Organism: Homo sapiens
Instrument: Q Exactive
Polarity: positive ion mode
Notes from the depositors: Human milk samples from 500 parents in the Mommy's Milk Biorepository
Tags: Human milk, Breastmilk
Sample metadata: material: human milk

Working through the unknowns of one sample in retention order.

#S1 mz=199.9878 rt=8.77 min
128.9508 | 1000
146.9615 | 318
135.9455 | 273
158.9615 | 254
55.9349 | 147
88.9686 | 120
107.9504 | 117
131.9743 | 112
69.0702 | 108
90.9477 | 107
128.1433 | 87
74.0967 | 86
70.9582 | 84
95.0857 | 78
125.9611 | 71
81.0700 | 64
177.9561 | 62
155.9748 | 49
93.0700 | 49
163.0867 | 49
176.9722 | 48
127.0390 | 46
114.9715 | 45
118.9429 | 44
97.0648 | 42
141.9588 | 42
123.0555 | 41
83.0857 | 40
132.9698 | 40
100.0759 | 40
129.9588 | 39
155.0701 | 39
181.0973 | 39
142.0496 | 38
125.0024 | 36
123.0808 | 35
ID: Reads as inorganic or metal-containing ion.

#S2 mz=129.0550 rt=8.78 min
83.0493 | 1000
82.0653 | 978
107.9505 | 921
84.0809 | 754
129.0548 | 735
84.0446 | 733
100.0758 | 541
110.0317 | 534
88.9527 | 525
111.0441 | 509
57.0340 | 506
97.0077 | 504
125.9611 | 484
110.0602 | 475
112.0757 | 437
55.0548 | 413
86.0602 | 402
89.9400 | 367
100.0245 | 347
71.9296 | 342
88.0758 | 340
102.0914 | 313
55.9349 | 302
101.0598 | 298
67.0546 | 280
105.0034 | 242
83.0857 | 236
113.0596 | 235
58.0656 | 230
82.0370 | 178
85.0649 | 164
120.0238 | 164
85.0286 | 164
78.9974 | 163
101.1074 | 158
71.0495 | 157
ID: Losses from the precursor: H2O to 111.0441, CO to 101.0598, CH2O2 to 83.0493, C2H2O3 to 55.0548. Fragments with one fitting formula: 113.0596 C6H9O2+, 111.0441 C6H7O2+, 101.0598 C5H9O2+, 85.0649 C5H9O+, 85.0286 C4H5O2+, 84.0446 C4H6NO+, 83.0493 C5H7O+, 71.0495 C4H7O+, 67.0546 C5H7+, 57.0340 C3H5O+, 55.0548 C4H7+. No confident formula. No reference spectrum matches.

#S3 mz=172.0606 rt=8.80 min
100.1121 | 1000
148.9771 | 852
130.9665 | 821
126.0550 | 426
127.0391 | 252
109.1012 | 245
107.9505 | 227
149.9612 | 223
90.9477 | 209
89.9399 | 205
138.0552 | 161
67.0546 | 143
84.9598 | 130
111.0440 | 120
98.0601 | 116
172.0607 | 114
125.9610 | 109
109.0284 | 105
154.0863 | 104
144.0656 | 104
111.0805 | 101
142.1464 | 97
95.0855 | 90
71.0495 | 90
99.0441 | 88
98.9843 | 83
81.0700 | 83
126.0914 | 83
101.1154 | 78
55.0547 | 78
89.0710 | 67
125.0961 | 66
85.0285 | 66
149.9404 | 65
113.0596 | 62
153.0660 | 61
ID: Best ion formula, uncertain: C7H10NO4+. This scan alone may not settle the call. Some main peaks are unassigned, so the spectrum may be mixed.

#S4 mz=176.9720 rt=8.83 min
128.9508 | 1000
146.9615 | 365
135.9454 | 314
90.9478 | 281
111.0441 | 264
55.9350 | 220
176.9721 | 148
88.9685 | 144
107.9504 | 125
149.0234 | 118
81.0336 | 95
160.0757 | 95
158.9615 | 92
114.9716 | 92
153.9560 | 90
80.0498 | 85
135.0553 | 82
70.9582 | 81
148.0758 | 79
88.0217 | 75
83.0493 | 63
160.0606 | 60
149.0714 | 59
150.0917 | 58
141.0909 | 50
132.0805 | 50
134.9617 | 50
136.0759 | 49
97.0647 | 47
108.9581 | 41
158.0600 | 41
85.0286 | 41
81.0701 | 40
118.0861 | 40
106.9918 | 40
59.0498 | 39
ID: Reads as inorganic or metal-containing ion.

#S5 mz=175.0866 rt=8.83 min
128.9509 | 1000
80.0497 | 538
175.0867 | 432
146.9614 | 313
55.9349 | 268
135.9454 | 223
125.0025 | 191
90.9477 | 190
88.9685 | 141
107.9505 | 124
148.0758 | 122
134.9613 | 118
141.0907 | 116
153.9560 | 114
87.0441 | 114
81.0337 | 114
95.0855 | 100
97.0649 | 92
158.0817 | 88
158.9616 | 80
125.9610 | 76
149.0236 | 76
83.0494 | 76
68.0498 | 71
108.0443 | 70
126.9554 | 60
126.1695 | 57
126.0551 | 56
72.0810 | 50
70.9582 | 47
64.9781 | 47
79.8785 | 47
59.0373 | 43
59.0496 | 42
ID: The ion is C10H11N2O+. Possibly formed in the source. Some main peaks are unassigned, so the spectrum may be mixed.

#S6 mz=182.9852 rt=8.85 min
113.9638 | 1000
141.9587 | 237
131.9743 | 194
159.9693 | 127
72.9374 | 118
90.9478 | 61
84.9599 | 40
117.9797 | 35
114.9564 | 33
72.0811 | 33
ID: Reads as inorganic or metal-containing ion.

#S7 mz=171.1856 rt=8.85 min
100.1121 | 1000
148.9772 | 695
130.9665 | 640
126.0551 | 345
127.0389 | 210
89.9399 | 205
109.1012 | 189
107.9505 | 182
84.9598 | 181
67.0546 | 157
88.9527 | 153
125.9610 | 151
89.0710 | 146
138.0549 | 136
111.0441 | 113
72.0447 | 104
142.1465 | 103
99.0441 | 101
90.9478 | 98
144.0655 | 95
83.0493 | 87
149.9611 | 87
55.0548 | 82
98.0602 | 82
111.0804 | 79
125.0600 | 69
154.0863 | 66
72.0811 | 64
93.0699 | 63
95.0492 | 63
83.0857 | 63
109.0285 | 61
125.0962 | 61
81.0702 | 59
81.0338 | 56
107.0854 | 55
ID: C10H23N2+; most likely C10H22N2 as [M+H]+. No structure assigned. Some main peaks are unassigned, so the spectrum may be mixed.

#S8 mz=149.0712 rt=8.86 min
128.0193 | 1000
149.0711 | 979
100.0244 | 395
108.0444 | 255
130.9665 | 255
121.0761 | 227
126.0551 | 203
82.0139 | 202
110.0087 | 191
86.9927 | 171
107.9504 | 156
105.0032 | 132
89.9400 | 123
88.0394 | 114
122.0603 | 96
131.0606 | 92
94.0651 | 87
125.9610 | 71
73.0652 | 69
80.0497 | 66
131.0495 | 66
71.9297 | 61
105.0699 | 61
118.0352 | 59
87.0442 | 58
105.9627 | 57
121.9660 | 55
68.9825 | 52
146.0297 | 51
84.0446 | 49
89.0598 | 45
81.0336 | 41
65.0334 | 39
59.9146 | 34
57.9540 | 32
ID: The ion is C8H9N2O+. This scan alone may not settle the call. Some main peaks are unassigned, so the spectrum may be mixed.

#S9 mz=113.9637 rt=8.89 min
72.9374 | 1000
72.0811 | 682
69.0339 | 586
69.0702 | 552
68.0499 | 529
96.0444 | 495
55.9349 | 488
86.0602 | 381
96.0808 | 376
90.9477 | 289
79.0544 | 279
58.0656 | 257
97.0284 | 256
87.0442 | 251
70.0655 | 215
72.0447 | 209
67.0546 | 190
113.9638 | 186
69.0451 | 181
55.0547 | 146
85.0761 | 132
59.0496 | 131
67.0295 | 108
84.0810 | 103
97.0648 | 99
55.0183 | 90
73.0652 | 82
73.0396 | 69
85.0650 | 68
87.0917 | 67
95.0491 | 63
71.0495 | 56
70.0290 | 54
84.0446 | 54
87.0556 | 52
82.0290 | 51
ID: Reads as iron adduct ion (FeC2H4NO+). This scan alone may not settle the call.

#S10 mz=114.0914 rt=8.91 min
114.0914 | 1000 C6H12NO+ precursor
72.9374 | 261
55.9349 | 159
68.0498 | 139 C4H6N+
69.0702 | 139 C5H9+
72.0811 | 133 C4H10N+
86.0602 | 107 C4H8NO+
69.0339 | 102 C4H5O+
90.9478 | 88
96.0445 | 87
96.0808 | 85 C6H10N+
70.0655 | 66 C4H8N+
87.0442 | 60
97.0285 | 55
97.0649 | 44 C6H9O+
55.0184 | 44 C3H3O+
67.0546 | 44 C5H7+
71.0495 | 39 C4H7O+
69.0451 | 37
58.0656 | 35 C3H8N+
55.0548 | 34 C4H7+
72.0447 | 32 C3H6NO+
59.0496 | 31 C3H7O+
73.0651 | 28 C4H9O+
79.0544 | 28 C6H7+
67.0294 | 27
98.0965 | 26
57.0340 | 22 C3H5O+
95.0603 | 20
70.0291 | 20 C3H4NO+
95.0491 | 19
74.0603 | 16 C3H8NO+
98.0600 | 16 C5H8NO+
85.0761 | 16
71.0295 | 14
85.0649 | 14 C5H9O+
ID: C6H12NO+; most likely C6H11NO as [M+H]+. No structure assigned.
Ranked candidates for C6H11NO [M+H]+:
7% Caprolactam, OC1=NCCCCC1
4% 2-methylcyclobutane-1-carboxamide, CC1CCC1C(N)=O
3% 3-methyloxan-2-imine, CC1CCCOC1=N
86% other

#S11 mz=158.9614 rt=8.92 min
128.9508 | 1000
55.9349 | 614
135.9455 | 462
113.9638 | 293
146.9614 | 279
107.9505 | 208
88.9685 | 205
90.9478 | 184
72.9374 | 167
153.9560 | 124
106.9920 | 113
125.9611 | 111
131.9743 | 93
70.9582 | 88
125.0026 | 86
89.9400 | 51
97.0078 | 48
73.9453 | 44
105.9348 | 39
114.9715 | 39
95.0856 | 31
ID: Reads as inorganic or metal-containing ion.

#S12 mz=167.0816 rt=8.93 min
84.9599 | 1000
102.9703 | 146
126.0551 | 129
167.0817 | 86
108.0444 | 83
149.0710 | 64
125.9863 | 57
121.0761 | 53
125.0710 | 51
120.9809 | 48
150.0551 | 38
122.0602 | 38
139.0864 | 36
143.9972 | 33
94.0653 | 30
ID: C8H11N2O2+; most likely C8H10N2O2 as [M+H]+. No structure assigned. Some main peaks are unassigned, so the spectrum may be mixed.

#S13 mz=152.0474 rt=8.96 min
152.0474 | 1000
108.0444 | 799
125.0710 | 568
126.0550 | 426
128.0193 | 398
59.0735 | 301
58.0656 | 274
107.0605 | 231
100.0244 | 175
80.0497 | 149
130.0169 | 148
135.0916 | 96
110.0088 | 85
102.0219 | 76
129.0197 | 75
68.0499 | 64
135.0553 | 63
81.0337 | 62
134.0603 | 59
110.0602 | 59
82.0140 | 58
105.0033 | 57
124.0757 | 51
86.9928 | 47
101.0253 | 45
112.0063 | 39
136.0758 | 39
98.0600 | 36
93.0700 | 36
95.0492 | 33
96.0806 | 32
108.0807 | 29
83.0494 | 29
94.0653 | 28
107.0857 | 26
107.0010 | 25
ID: Best ion formula, uncertain: C6H11KNO+. This ion alone may not settle the call. Some main peaks are unassigned, so the spectrum may be mixed.

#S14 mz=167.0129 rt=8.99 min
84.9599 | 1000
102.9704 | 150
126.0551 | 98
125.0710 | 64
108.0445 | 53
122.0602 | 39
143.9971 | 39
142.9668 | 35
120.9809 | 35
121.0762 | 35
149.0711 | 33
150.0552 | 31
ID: Reads as calcium adduct ion (CaC5H7N2O2+).

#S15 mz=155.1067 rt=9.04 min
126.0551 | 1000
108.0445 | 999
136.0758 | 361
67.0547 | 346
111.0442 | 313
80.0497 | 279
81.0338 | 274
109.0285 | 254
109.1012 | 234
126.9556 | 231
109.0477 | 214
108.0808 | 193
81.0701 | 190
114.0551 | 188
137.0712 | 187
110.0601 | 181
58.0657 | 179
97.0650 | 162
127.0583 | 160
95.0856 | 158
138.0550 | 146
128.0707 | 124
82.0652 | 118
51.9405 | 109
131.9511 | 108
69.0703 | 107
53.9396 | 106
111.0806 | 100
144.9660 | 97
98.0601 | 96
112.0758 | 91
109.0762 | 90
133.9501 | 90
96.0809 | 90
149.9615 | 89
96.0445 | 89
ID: C9H15O2+; most likely C9H14O2 as [M+H]+. No structure assigned. Some main peaks are unassigned, so the spectrum may be mixed.

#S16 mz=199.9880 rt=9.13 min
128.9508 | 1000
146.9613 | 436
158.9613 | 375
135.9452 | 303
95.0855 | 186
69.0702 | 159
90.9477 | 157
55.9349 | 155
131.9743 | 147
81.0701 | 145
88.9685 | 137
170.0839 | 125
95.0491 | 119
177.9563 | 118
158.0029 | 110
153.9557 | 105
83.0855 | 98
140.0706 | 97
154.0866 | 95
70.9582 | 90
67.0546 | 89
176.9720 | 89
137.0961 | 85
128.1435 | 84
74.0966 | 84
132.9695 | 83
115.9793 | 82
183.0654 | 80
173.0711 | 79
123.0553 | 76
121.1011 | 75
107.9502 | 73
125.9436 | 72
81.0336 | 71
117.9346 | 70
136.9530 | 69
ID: Reads as inorganic or metal-containing ion.
